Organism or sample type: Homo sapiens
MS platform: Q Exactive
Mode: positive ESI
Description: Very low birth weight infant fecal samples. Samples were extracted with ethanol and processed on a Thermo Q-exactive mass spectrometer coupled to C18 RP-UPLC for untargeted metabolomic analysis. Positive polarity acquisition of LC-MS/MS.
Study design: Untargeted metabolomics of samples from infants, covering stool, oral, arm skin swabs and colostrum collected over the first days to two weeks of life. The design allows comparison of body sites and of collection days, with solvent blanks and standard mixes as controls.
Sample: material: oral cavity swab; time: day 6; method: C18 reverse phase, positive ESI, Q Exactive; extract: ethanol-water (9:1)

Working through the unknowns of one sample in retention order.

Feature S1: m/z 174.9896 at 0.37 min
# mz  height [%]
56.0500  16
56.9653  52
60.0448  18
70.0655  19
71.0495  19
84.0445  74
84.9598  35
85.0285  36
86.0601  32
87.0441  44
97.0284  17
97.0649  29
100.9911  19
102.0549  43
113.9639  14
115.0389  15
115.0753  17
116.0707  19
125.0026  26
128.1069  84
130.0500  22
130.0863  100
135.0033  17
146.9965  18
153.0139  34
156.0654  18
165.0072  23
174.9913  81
No formula scored well. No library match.

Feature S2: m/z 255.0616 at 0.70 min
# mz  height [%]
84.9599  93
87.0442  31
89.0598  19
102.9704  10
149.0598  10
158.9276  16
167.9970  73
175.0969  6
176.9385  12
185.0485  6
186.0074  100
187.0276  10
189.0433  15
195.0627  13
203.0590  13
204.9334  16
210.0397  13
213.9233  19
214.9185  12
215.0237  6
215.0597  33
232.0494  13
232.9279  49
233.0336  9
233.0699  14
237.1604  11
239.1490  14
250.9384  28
Mass differences fit CH3NO to 210.0397. Small ions: 89.0598 C4H9O2+, 87.0442 C4H7O2+. No formula scored well. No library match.

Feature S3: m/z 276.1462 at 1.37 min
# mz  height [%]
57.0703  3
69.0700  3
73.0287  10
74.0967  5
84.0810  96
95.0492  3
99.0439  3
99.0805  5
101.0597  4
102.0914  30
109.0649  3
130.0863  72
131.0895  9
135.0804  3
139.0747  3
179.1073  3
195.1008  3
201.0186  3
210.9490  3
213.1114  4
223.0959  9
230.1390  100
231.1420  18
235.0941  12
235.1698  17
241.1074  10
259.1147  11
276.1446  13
Tentative composition C13H18N5O2+. Estimated probability 0.61.
Fragment ions: 276.1446 C13H18N5O2+ (precursor); 241.1074 C13H13N4O+; 230.1390 C12H16N5+; 130.0863 C6H12NO2+; 102.0914 C5H12NO+; 101.0597 C5H9O2+; 99.0805 C6H11O+; 84.0810 C5H10N+; 74.0967 C4H12N+; 73.0287 C3H5O2+

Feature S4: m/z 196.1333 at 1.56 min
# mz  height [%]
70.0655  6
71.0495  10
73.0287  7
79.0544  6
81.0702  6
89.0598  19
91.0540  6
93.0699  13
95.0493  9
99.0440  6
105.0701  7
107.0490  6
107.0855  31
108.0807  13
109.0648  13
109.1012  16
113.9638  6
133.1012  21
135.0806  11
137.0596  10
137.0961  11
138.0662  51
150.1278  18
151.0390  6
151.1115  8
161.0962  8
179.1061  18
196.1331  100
Composition C11H18NO2+; not identified further. Estimated probability 0.99.
Fragment ions: 196.1331 C11H18NO2+ (precursor); 179.1061 C11H15O2+; 161.0962 C11H13O+; 151.1115 C10H15O+; 150.1278 C10H16N+; 137.0961 C9H13O+; 137.0596 C8H9O2+; 135.0806 C9H11O+; 133.1012 C10H13+; 109.1012 C8H13+; 109.0648 C7H9O+; 108.0807 C7H10N+; 107.0855 C8H11+; 107.0490 C7H7O+; 105.0701 C8H9+; 99.0440 C5H7O2+; 95.0493 C6H7O+; 93.0699 C7H9+; 91.0540 C7H7+; 81.0702 C6H9+; 79.0544 C6H7+; 73.0287 C3H5O2+; 71.0495 C4H7O+; 70.0655 C4H8N+

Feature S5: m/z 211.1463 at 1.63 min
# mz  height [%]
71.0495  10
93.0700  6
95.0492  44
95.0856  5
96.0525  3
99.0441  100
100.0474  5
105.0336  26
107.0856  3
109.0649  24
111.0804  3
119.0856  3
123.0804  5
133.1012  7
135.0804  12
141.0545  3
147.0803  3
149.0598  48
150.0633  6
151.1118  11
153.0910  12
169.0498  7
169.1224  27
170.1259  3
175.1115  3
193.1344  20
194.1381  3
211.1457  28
Small ions: 133.1012 C10H13+, 95.0856 C7H11+, 93.0700 C7H9+, 71.0495 C4H7O+. No formula scored well. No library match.

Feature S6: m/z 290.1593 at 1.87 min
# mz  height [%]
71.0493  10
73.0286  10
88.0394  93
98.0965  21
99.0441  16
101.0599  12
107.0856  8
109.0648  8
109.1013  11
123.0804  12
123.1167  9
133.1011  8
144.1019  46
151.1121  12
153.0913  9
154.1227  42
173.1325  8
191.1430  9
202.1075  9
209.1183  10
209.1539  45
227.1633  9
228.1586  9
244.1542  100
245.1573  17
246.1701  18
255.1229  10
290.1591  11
C13H24NO6+; most likely C13H23NO6 as [M+H]+. No structure assigned. Class: Carboxylic acids and derivatives. A better scan would help confirm this. Estimated probability 0.85.
Fragment ions: 290.1591 C13H24NO6+ (precursor); 255.1229 C13H19O5+; 246.1701 C12H24NO4+; 244.1542 C12H22NO4+; 228.1586 C12H22NO3+; 209.1183 C12H17O3+; 202.1075 C9H16NO4+; 154.1227 C9H16NO+; 153.0913 C9H13O2+; 151.1121 C10H15O+; 144.1019 C7H14NO2+; 133.1011 C10H13+; 123.1167 C9H15+; 123.0804 C8H11O+; 109.1013 C8H13+; 109.0648 C7H9O+; 107.0856 C8H11+; 101.0599 C5H9O2+; 99.0441 C5H7O2+; 98.0965 C6H12N+; 88.0394 C3H6NO2+; 73.0286 C3H5O2+; 71.0493 C4H7O+

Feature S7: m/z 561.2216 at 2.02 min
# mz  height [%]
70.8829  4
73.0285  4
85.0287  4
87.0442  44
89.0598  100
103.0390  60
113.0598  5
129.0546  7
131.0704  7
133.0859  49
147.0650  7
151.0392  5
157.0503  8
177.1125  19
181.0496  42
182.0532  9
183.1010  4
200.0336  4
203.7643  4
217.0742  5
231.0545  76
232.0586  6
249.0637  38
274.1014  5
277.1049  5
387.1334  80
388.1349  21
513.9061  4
Small ions: 103.0390 C4H7O3+, 89.0598 C4H9O2+, 87.0442 C4H7O2+. No formula scored well. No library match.

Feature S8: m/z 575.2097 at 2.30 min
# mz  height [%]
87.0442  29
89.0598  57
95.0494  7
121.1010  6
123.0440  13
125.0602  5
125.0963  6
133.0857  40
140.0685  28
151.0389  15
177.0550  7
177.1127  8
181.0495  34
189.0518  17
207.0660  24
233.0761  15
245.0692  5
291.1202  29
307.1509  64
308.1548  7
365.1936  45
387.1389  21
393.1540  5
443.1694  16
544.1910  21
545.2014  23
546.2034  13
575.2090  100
Tentative composition C27H36NaO12+. Estimated probability 0.83.
Fragment ions: 575.2090 C27H36NaO12+ (precursor); 545.2014 C26H34NaO11+; 544.1910 C26H33NaO11+•; 365.1936 C18H30NaO6+; 307.1509 C15H24NaO5+; 291.1202 C14H20NaO5+; 207.0660 C11H11O4+; 189.0518 C9H10NaO3+; 181.0495 C9H9O4+; 177.1127 C8H17O4+; 177.0550 C10H9O3+; 151.0389 C8H7O3+; 133.0857 C6H13O3+; 125.0963 C8H13O+; 125.0602 C7H9O2+; 123.0440 C7H7O2+; 121.1010 C9H13+; 95.0494 C6H7O+; 89.0598 C4H9O2+; 87.0442 C4H7O2+

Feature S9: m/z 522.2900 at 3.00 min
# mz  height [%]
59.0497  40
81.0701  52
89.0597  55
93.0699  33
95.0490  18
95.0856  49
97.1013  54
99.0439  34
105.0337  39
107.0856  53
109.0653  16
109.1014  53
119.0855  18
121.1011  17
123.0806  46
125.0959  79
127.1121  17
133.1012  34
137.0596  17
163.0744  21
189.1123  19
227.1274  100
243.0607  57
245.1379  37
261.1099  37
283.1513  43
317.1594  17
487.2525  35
Tentative composition C24H44NO11+.
Fragment ions: 487.2525 C24H39O10+; 317.1594 C15H25O7+; 245.1379 C12H21O5+; 227.1274 C12H19O4+; 189.1123 C9H17O4+; 163.0744 C10H11O2+; 137.0596 C8H9O2+; 133.1012 C10H13+; 127.1121 C8H15O+; 125.0959 C8H13O+; 123.0806 C8H11O+; 121.1011 C9H13+; 119.0855 C9H11+; 109.1014 C8H13+; 109.0653 C7H9O+; 107.0856 C8H11+; 105.0337 C7H5O+; 99.0439 C5H7O2+; 97.1013 C7H13+; 95.0856 C7H11+; 95.0490 C6H7O+; 93.0699 C7H9+; 89.0597 C4H9O2+; 81.0701 C6H9+; 59.0497 C3H7O+

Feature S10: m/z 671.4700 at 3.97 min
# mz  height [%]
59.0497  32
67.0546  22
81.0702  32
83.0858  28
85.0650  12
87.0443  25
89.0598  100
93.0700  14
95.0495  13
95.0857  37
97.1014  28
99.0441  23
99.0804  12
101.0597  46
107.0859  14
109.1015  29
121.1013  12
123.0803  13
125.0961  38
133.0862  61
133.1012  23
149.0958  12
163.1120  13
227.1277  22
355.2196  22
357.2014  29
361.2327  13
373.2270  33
Small ions: 133.1012 C10H13+, 121.1013 C9H13+, 109.1015 C8H13+, 107.0859 C8H11+, 97.1014 C7H13+, 95.0857 C7H11+, 95.0495 C6H7O+, 93.0700 C7H9+, 89.0598 C4H9O2+, 87.0443 C4H7O2+, 83.0858 C6H11+, 81.0702 C6H9+, 67.0546 C5H7+, 59.0497 C3H7O+. No formula scored well. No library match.

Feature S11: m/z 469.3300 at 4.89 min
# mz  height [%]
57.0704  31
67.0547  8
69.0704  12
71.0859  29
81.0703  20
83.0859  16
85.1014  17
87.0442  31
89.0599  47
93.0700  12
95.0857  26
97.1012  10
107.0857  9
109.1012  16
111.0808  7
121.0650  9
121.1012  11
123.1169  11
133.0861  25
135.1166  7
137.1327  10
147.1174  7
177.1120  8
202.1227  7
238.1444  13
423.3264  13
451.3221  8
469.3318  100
C28H46NaO4+; most likely C28H46O4 as [M+Na]+. No structure assigned. Estimated probability 0.74.
Fragment ions: 469.3318 C28H46NaO4+ (precursor); 423.3264 C27H44NaO2+; 147.1174 C11H15+; 137.1327 C10H17+; 135.1166 C10H15+; 123.1169 C9H15+; 121.1012 C9H13+; 121.0650 C8H9O+; 111.0808 C7H11O+; 109.1012 C8H13+; 107.0857 C8H11+; 97.1012 C7H13+; 95.0857 C7H11+; 93.0700 C7H9+; 87.0442 C4H7O2+; 85.1014 C6H13+; 83.0859 C6H11+; 81.0703 C6H9+; 71.0859 C5H11+; 69.0704 C5H9+; 67.0547 C5H7+; 57.0704 C4H9+

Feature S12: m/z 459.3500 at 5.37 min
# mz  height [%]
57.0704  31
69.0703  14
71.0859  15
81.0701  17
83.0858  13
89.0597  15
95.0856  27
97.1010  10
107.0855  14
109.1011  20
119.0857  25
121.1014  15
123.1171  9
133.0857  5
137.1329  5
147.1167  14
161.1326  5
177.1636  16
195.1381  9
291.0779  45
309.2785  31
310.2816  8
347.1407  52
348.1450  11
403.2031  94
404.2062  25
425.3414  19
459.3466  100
Small ions: 161.1326 C12H17+, 147.1167 C11H15+, 137.1329 C10H17+, 123.1171 C9H15+, 121.1014 C9H13+, 119.0857 C9H11+, 109.1011 C8H13+, 107.0855 C8H11+, 97.1010 C7H13+, 95.0856 C7H11+, 89.0597 C4H9O2+, 83.0858 C6H11+, 81.0701 C6H9+, 71.0859 C5H11+, 69.0703 C5H9+, 57.0704 C4H9+. No formula scored well. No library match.

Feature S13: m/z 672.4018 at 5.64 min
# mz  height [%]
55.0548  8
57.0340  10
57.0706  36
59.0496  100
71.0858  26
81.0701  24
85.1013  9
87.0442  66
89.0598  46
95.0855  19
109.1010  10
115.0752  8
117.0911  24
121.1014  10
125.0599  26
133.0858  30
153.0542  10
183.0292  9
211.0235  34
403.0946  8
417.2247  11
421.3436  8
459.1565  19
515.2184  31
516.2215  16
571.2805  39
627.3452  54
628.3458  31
Mass differences fit C2H7N to 627.3452. Small ions: 121.1014 C9H13+, 109.1010 C8H13+, 95.0855 C7H11+, 89.0598 C4H9O2+, 87.0442 C4H7O2+, 85.1013 C6H13+, 81.0701 C6H9+, 71.0858 C5H11+, 59.0496 C3H7O+, 57.0706 C4H9+, 57.0340 C3H5O+, 55.0548 C4H7+. No formula scored well. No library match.

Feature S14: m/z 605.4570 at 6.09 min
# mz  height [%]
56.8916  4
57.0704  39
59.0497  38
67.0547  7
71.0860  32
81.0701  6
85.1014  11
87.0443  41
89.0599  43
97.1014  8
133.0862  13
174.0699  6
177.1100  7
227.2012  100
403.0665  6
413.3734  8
Small ions: 97.1014 C7H13+, 89.0599 C4H9O2+, 87.0443 C4H7O2+, 85.1014 C6H13+, 81.0701 C6H9+, 71.0860 C5H11+, 67.0547 C5H7+, 59.0497 C3H7O+, 57.0704 C4H9+. No formula scored well. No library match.

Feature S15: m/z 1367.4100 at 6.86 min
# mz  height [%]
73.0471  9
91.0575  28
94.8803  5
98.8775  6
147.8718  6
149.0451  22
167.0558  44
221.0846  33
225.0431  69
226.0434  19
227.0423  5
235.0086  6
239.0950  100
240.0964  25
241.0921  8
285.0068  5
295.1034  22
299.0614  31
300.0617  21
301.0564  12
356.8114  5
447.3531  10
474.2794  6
Reads as siloxane background ion. Estimated probability 0.95.

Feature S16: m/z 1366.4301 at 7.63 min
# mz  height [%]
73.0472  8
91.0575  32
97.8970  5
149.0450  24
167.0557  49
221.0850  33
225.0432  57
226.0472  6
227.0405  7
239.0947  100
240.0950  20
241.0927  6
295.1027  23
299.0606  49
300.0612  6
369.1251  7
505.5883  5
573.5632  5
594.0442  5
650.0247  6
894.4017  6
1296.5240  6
Reads as siloxane background ion. Estimated probability 0.95.
